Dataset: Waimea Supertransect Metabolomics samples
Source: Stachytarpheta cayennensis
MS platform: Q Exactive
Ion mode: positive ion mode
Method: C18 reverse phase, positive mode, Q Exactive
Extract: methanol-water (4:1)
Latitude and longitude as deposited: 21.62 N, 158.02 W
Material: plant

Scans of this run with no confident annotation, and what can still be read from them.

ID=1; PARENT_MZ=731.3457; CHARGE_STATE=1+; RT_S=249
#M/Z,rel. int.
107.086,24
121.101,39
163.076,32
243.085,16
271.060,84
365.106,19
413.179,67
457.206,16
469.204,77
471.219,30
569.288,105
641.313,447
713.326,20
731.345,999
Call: By mass alone: 121.101 C9H13+, 107.086 C8H11+. No confident formula. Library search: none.

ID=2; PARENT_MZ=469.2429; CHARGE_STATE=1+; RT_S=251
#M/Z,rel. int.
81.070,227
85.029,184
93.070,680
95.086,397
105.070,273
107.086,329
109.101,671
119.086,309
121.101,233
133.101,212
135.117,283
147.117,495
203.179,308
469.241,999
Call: By mass alone: 147.117 C11H15+, 135.117 C10H15+, 133.101 C10H13+, 121.101 C9H13+, 119.086 C9H11+, 109.101 C8H13+, 107.086 C8H11+, 105.070 C8H9+, 95.086 C7H11+, 93.070 C7H9+, 85.029 C4H5O2+, 81.070 C6H9+. No confident formula. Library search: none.

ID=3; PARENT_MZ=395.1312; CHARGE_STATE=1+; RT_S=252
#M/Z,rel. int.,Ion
95.086,153,C7H11+
96.089,80,
107.086,58,C8H11+
109.102,66,C8H13+
147.044,224,C9H7O2+
165.091,85,C10H13O2+
166.094,134,
203.179,56,
209.006,60,C7H6NaO6+
209.115,683,C10H18NaO3+
215.053,741,C7H12NaO6+
221.078,596,C10H14NaO4+
305.135,198,
395.131,999,C17H24NaO9+ precursor
Call: Likely formula C17H24O9 ([M+Na]+, ion C17H24NaO9+). A better scan would help confirm this.

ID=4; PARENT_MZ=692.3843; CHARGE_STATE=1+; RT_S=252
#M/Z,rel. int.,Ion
81.034,513,C5H5O+
83.086,345,C6H11+
91.055,156,C7H7+
95.050,231,C6H7O+
147.117,230,C11H15+
157.101,211,C12H13+
175.112,296,C12H15O+
193.122,930,C12H17O2+
211.133,999,C12H19O3+
267.159,718,C15H23O4+
285.169,800,C15H25O5+
459.274,343,
477.284,241,
495.295,556,C27H43O8+
Call: Probably MGDG 24:4;O4, C33H54O14, as [M+NH4]+.

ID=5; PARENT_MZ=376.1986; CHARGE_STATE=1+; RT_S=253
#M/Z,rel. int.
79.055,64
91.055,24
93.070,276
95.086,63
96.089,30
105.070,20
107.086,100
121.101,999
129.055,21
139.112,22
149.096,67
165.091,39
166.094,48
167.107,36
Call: By mass alone: 149.096 C10H13O+, 121.101 C9H13+, 107.086 C8H11+, 95.086 C7H11+, 93.070 C7H9+, 79.055 C6H7+. No confident formula. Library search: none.

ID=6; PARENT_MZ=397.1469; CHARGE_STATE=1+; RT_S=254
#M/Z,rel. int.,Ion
95.086,49,C7H11+
109.102,33,C8H13+
159.044,106,C10H7O2+
165.091,38,C10H13O2+
189.055,69,C11H9O3+
190.062,38,
191.070,309,C11H11O3+
205.083,84,C10H14NaO3+
215.052,467,C7H12NaO6+
223.094,584,C10H16NaO4+
307.151,188,C15H24NaO5+ (C2H2O4 lost)
365.102,41,
379.136,37,C17H24NaO8+ (H2O lost)
397.147,999,C17H26NaO9+ precursor
Call: Likely formula C17H26O9 ([M+Na]+, ion C17H26NaO9+).

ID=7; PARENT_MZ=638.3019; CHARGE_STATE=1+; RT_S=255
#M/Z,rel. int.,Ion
81.070,351,C6H9+
95.086,348,C7H11+
105.070,308,C8H9+
107.086,371,C8H11+
109.101,239,C8H13+
119.086,671,C9H11+
133.101,314,C10H13+
135.117,400,C10H15+
147.117,322,C11H15+
159.117,183,C12H15+
161.132,580,C12H17+
189.164,999,C14H21+
203.179,344,C15H23+
217.159,293,C15H21O+
Call: Likely formula C28H44O15 ([M+NH4]+, ion C28H48NO15+).

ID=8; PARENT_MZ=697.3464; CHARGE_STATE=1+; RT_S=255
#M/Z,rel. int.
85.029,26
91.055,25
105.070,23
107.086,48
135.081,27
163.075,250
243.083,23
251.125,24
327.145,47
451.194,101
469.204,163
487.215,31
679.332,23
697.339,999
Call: By mass alone: 135.081 C9H11O+, 107.086 C8H11+, 105.070 C8H9+, 91.055 C7H7+, 85.029 C4H5O2+. No confident formula. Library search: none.

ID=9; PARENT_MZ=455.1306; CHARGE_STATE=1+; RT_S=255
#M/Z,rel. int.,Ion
81.070,80,C6H9+
123.117,181,C9H15+
197.021,176,C10H6NaO3+
198.029,195,C10H7NaO3+•
199.036,95,C10H8NaO3+
229.047,999,C11H10NaO4+
231.062,216,C11H12NaO4+
342.112,71,
373.068,201,
377.100,125,C20H18NaO6+ (C2H6O3 lost)
405.094,294,
423.104,184,C21H20NaO8+ (CH4O lost)
437.120,387,C22H22NaO8+ (H2O lost)
455.131,177,C22H24NaO9+ precursor
Call: Best ion formula, uncertain: C22H24NaO9+.

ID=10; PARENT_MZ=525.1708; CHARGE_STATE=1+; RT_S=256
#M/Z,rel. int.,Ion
98.976,14,
158.996,11,
172.049,14,
173.057,43,C9H10NaO2+
217.047,168,C10H10NaO4+
219.017,15,
259.058,66,C12H12NaO5+
289.054,14,C9H14NaO9+
345.094,17,
345.238,10,
361.089,116,C16H18NaO8+
439.200,44,
481.214,10,
525.172,999,C26H30NaO10+ precursor
Call: Best ion formula, uncertain: C26H30NaO10+.

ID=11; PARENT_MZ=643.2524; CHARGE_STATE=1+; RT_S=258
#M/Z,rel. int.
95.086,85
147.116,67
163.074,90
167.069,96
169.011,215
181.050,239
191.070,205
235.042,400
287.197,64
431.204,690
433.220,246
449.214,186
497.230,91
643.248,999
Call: By mass alone: 95.086 C7H11+. No confident formula. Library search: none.

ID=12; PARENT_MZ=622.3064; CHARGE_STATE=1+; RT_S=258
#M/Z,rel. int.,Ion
81.070,547,C6H9+
93.070,317,C7H9+
95.086,536,C7H11+
105.070,546,C8H9+
107.086,628,C8H11+
109.101,452,C8H13+
119.086,879,C9H11+
121.101,290,C9H13+
133.101,477,C10H13+
135.117,484,C10H15+
147.117,547,C11H15+
161.132,727,C12H17+
189.164,999,C14H21+
203.179,959,C15H23+
Call: Best ion formula, uncertain: C28H48NO14+.

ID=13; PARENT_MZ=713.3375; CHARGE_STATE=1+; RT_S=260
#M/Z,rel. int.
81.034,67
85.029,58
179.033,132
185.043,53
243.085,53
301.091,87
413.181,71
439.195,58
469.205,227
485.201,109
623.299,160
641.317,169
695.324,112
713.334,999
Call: By mass alone: 85.029 C4H5O2+, 81.034 C5H5O+. No confident formula. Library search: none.

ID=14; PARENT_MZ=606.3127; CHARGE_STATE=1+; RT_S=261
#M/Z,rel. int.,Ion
81.070,304,C6H9+
93.070,138,C7H9+
95.086,217,C7H11+
105.070,228,C8H9+
107.086,269,C8H11+
119.086,584,C9H11+
121.101,153,C9H13+
133.101,263,C10H13+
135.117,350,C10H15+
147.117,199,C11H15+
159.117,175,C12H15+
161.132,562,C12H17+
189.164,999,C14H21+
217.159,256,C15H21O+
Call: Best ion formula, uncertain: C28H48NO13+.

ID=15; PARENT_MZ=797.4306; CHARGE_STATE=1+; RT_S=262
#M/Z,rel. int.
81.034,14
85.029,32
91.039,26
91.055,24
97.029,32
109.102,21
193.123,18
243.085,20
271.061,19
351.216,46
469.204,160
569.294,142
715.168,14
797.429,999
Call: By mass alone: 109.102 C8H13+, 97.029 C5H5O2+, 91.055 C7H7+, 91.039 C3H7O3+, 85.029 C4H5O2+, 81.034 C5H5O+. No confident formula. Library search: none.

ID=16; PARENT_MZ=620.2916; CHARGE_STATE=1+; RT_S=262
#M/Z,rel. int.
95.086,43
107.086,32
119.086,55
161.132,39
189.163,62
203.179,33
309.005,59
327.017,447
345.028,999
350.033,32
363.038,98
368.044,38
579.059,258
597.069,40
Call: Best ion formula, uncertain: C28H46NO14+. A better scan would help confirm this.

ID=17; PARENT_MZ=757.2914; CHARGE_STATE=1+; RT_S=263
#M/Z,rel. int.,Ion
107.086,20,C8H11+
203.052,75,C6H12NaO6+
245.063,31,C8H14NaO7+
259.079,87,C9H16NaO7+
271.060,239,C15H11O5+
273.182,32,C16H26NaO2+
275.074,58,C9H16NaO8+
331.063,243,C11H16NaO10+
333.079,41,C11H18NaO10+
361.073,31,
387.214,41,C21H32NaO5+
535.090,31,C18H24NaO17+
739.277,150,C33H48NaO17+ (H2O lost)
757.288,999,C33H50NaO18+ precursor
Call: Likely formula C33H50O18 ([M+Na]+, ion C33H50NaO18+).

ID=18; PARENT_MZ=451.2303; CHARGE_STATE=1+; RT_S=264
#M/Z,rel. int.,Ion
93.070,24,C7H9+
95.086,25,C7H11+
105.070,23,C8H9+
133.102,23,C10H13+
145.101,26,C11H13+
159.081,24,C11H11O+
201.164,31,C15H21+
203.180,25,C15H23+
229.032,338,C7H10NaO7+
231.047,469,C7H12NaO7+
243.171,45,
245.187,55,C15H26NaO+
261.183,79,C15H26NaO2+
451.230,999,C22H36NaO8+ precursor
Call: Likely formula C22H36O8 ([M+Na]+, ion C22H36NaO8+).

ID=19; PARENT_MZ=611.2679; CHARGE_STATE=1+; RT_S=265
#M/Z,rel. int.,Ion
95.086,14,C7H11+
169.011,149,C5H6NaO5+
201.037,157,C6H10NaO6+
203.052,212,C6H12NaO6+
257.151,17,C15H22NaO2+
285.181,15,
287.197,51,
303.193,26,C17H28NaO3+
405.225,63,C21H34NaO6+
407.240,70,
431.204,122,C22H32NaO7+
433.219,134,C22H34NaO7+
465.245,206,C23H38NaO8+
611.267,999,C28H44NaO13+ precursor
Call: Likely formula C28H44O13 ([M+Na]+, ion C28H44NaO13+).

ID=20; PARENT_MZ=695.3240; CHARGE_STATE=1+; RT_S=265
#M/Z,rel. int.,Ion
81.034,22,C5H5O+
85.029,26,C4H5O2+
91.040,12,C3H7O3+
91.055,11,C7H7+
93.071,12,C7H9+
95.050,11,C6H7O+
97.029,27,C5H5O2+
145.102,12,C11H13+
163.112,20,C11H15O+
193.122,15,
243.083,18,C9H16NaO6+
467.188,146,C21H32NaO10+
469.204,180,C21H34NaO10+
695.323,999,C33H52NaO14+ precursor
Call: Best ion formula, uncertain: C33H52NaO14+.

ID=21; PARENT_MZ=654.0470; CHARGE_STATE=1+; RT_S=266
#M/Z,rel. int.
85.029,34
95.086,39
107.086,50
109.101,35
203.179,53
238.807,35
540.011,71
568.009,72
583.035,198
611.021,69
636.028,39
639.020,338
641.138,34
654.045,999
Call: By mass alone: 109.101 C8H13+, 107.086 C8H11+, 95.086 C7H11+, 85.029 C4H5O2+. No confident formula. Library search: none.

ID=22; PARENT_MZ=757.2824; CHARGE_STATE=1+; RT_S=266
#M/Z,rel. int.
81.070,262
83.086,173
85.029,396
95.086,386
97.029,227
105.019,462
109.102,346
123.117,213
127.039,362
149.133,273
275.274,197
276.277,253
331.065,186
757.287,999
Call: By mass alone: 149.133 C11H17+, 127.039 C6H7O3+, 123.117 C9H15+, 109.102 C8H13+, 105.019 C3H5O4+, 97.029 C5H5O2+, 95.086 C7H11+, 85.029 C4H5O2+, 83.086 C6H11+, 81.070 C6H9+. No confident formula. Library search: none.

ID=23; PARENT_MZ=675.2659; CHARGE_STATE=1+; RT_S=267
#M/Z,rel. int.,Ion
469.147,13,
483.165,13,C26H27O9+
497.182,132,
511.197,24,
555.186,28,C27H29N3O10+•
556.195,18,C27H30N3O10+
557.202,24,C27H31N3O10+•
616.217,19,
643.239,80,C34H35N4O9+ (CH4O lost)
644.247,107,C34H36N4O9+•
645.254,15,C34H37N4O9+ (CH2O lost)
657.255,96,C35H37N4O9+ (H2O lost)
660.243,41,C34H36N4O10+•
675.266,999,C35H39N4O10+ precursor
Call: Best ion formula, uncertain: C35H39N4O10+. Likely class: Tetrapyrroles and derivatives. A better scan would help confirm this.

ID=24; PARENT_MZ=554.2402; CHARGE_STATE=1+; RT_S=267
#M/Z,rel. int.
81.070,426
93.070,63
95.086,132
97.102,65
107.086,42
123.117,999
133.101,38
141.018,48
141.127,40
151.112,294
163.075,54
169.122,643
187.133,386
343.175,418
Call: By mass alone: 151.112 C10H15O+, 123.117 C9H15+, 97.102 C7H13+, 95.086 C7H11+, 93.070 C7H9+, 81.070 C6H9+. Candidate ion formulas, none certain: C27H40NO9S+ (score 0.28, explains 100%). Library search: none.

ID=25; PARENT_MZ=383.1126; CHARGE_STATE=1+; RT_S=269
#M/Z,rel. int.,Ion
153.018,60,C7H5O4+
209.115,27,
287.054,117,C15H11O6+ (C6H8O lost)
310.047,45,
311.055,260,C17H11O6+ (C4H8O lost)
323.054,37,
339.086,999,C19H15O6+ (C2H4O lost)
383.113,474,C21H19O7+ precursor
Call: Best ion formula, uncertain: C21H19O7+.

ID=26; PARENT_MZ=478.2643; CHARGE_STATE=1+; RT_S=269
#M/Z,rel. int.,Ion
81.070,785,C6H9+
93.070,269,C7H9+
95.086,861,C7H11+
105.070,676,C8H9+
107.086,807,C8H11+
109.102,796,C8H13+
119.086,601,C9H11+
121.101,400,C9H13+
123.117,215,C9H15+
133.101,473,C10H13+
135.117,305,C10H15+
147.117,791,C11H15+
161.132,351,C12H17+
203.179,999,C15H23+
Call: Best ion formula, uncertain: C22H40NO10+.

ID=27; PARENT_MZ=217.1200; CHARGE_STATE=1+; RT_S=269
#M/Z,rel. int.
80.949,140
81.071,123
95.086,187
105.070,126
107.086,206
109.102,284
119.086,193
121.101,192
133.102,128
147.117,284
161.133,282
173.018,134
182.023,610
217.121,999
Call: By mass alone: 161.133 C12H17+, 147.117 C11H15+, 133.102 C10H13+, 121.101 C9H13+, 119.086 C9H11+, 109.102 C8H13+, 107.086 C8H11+, 105.070 C8H9+, 95.086 C7H11+. No confident formula. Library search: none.

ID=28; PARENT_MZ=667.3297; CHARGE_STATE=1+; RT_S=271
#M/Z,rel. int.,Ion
81.034,19,C5H5O+
85.029,24,C4H5O2+
91.039,13,C3H7O3+
93.070,14,C7H9+
97.029,16,C5H5O2+
135.117,25,C10H15+
185.042,13,C6H10NaO5+
193.122,19,C12H17O2+
211.133,12,C12H19O3+
243.084,13,C9H16NaO6+
405.226,17,C21H34NaO6+
439.194,126,C20H32NaO9+
469.204,160,C21H34NaO10+
667.329,999,C32H52NaO13+ precursor
Call: Likely formula C32H52O13 ([M+Na]+, ion C32H52NaO13+).

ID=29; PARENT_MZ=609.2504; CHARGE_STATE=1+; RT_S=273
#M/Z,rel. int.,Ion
75.026,53,
95.086,47,C7H11+
121.101,55,C9H13+
169.011,104,C5H6NaO5+
215.053,76,C7H12NaO6+
257.152,100,C15H22NaO2+
381.855,53,
431.203,999,C22H32NaO7+
433.220,130,C22H34NaO7+
462.914,56,
557.898,68,
596.937,54,
609.250,400,C28H42NaO13+ precursor
Call: Best ion formula, uncertain: C28H42NaO13+.
